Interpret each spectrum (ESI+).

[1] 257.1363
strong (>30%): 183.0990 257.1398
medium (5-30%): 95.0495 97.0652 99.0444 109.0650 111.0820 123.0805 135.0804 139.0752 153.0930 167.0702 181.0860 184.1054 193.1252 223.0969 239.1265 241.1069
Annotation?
Formula candidates: C11H22NaO5+ (score 0.10, explains 69%). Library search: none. Observed at 1.6 min.

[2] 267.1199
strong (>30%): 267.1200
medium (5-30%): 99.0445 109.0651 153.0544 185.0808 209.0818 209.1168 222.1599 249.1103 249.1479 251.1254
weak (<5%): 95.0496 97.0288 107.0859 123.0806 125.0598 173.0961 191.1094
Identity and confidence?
Ion formula probably C12H20NaO5+. Observed at 1.8 min.
Peak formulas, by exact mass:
- 95.0496: C6H7O+ (loss of C6H13NaO4)
- 97.0288: C5H5O2+ (loss of C7H15NaO3)
- 99.0445: C5H7O2+ (loss of C7H13NaO3)
- 107.0859: C8H11+ (loss of C4H9NaO5)
- 109.0651: C7H9O+ (loss of C5H11NaO4)
- 125.0598: C7H9O2+ (loss of C5H11NaO3)
- 153.0544: C8H9O3+ (loss of C4H11NaO2)
- 173.0961: C12H13O+ (loss of H7NaO4)
- 185.0808: C9H13O4+ (loss of C3H7NaO)
- 209.1168: C12H17O3+ (loss of H3NaO2)
- 249.1103: C12H18NaO4+ (loss of H2O)
- 267.1200: C12H20NaO5+ precursor

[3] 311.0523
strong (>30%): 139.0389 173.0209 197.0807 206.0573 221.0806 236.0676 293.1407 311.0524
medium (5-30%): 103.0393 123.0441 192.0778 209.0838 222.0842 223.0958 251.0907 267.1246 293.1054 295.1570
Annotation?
Ion formula C15H12NaO6+; adduct and structure open. Another ion of the same compound would help confirm this. Observed at 1.8 min.

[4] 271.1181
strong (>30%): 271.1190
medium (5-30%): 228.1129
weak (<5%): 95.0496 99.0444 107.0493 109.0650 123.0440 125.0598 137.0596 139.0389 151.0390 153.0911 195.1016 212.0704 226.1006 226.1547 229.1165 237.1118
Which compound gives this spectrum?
Precursor loses HNCO to 228.1129. Formula candidates: C14H15N4O2+ (score 0.67, explains 68%). If right, neutral C14H14N4O2, [M+H]+. If C14H15N4O2+: peaks explained: 228.1129 C13H14N3O+, 212.0704 C13H10NO2+, 137.0596 C8H9O2+, 125.0598 C7H9O2+, 123.0440 C7H7O2+, 109.0650 C7H9O+, 107.0493 C7H7O+, 99.0444 C5H7O2+, 95.0496 C6H7O+. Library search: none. Observed at 1.6 min.

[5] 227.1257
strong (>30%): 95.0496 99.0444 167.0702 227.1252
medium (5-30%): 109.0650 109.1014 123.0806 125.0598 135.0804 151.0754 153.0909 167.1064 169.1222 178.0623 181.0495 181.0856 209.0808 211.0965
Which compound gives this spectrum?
No confident formula. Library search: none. Observed at 1.8 min.

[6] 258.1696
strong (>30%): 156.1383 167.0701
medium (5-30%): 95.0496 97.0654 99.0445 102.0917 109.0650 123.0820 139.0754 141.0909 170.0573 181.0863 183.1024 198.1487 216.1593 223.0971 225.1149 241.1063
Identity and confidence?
Ion formula probably C13H24NO4+. Observed at 1.7 min.
Peak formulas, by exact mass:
- 95.0496: C6H7O+ (loss of C7H17NO3)
- 97.0654: C6H9O+ (loss of C7H15NO3)
- 99.0445: C5H7O2+ (loss of C8H17NO2)
- 109.0650: C7H9O+ (loss of C6H15NO3)
- 139.0754: C8H11O2+ (loss of C5H13NO2)
- 141.0909: C8H13O2+ (loss of C5H11NO2)
- 156.1383: C9H18NO+ (loss of C4H6O3)
- 170.0573: C8H10O4+•
- 181.0863: C10H13O3+ (loss of C3H11NO)
- 183.1024: C10H15O3+ (loss of C3H9NO)
- 198.1487: C11H20NO2+ (loss of C2H4O2)
- 216.1593: C11H22NO3+ (loss of C2H2O)

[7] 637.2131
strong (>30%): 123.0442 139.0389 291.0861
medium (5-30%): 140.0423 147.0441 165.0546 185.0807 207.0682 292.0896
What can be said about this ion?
By mass alone: 139.0389 C7H7O3+, 123.0442 C7H7O2+. No confident formula. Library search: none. Observed at 1.8 min.

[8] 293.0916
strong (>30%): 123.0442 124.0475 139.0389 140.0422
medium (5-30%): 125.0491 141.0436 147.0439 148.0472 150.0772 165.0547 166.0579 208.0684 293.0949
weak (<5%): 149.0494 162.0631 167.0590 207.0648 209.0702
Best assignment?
By mass alone: 150.0772 C6H8N5+, 139.0389 C7H7O3+, 123.0442 C7H7O2+. No confident formula. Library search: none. Observed at 1.7 min.

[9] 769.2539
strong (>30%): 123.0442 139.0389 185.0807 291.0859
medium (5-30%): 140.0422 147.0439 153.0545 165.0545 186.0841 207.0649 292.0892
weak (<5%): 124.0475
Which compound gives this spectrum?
Ion formula probably C35H45O19+. Observed at 1.8 min.
Peak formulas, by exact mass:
- 123.0442: C7H7O2+
- 139.0389: C7H7O3+
- 147.0439: C9H7O2+
- 153.0545: C8H9O3+
- 165.0545: C9H9O3+
- 185.0807: C9H13O4+
- 207.0649: C11H11O4+
- 291.0859: C15H15O6+

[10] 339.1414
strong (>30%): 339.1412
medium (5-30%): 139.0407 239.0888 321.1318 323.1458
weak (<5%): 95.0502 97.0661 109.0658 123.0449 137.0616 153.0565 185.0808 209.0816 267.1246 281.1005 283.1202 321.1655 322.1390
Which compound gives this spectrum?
Ion formula probably C15H24NaO7+. A better scan would help confirm this. Observed at 1.7 min.

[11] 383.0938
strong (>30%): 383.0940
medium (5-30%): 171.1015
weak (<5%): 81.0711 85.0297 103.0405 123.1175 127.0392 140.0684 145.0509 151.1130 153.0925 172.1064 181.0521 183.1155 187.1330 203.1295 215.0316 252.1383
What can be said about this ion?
Ion formula probably C15H20NaO10+. A better scan would help confirm this. Observed at 1.6 min.

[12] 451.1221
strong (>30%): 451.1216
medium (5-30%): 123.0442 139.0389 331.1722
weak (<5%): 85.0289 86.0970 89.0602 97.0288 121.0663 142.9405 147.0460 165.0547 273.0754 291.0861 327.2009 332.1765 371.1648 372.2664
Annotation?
Precursor loses SO3 to 371.1648. By mass alone: 139.0389 C7H7O3+, 123.0442 C7H7O2+, 97.0288 C5H5O2+, 89.0602 C4H9O2+, 86.0970 C5H12N+, 85.0289 C4H5O2+. No confident formula. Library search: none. Observed at 1.7 min.

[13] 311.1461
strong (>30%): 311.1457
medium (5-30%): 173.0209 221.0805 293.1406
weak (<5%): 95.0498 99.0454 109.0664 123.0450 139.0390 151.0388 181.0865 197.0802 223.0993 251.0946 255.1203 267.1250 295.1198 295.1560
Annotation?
Ion formula probably C14H24NaO6+. A better scan would help confirm this. Observed at 1.7 min.

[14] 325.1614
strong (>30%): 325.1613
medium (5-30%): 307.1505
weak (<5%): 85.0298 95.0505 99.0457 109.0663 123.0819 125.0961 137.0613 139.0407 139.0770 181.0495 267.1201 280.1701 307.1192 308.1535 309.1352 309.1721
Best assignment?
C15H26NaO6+; most likely C15H26O6 as [M+Na]+. No structure assigned. Observed at 1.8 min.

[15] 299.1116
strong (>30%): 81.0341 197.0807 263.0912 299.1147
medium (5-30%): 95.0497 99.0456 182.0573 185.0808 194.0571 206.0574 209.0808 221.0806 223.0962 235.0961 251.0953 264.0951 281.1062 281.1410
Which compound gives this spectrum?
Ion formula probably C14H19O7+. A better scan would help confirm this. Observed at 1.8 min.
Peak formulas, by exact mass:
- 81.0341: C5H5O+
- 95.0497: C6H7O+
- 182.0573: C9H10O4+•
- 185.0808: C9H13O4+ (loss of C5H6O3)
- 194.0571: C10H10O4+•
- 197.0807: C10H13O4+ (loss of C4H6O3)
- 206.0574: C11H10O4+•
- 209.0808: C11H13O4+ (loss of C3H6O3)
- 221.0806: C12H13O4+ (loss of C2H6O3)
- 223.0962: C12H15O4+ (loss of C2H4O3)
- 235.0961: C13H15O4+ (loss of CH2O2 + H2O)
- 263.0912: C14H15O5+ (loss of 2 H2O)
- 299.1147: C14H19O7+ precursor

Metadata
Listed for the study as a whole: Homo sapiens, environmental samples
MS platform: Orbitrap (Q-Exactive)
Preparation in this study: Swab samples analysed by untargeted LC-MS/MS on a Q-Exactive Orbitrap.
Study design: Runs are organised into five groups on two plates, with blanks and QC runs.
Material: swab
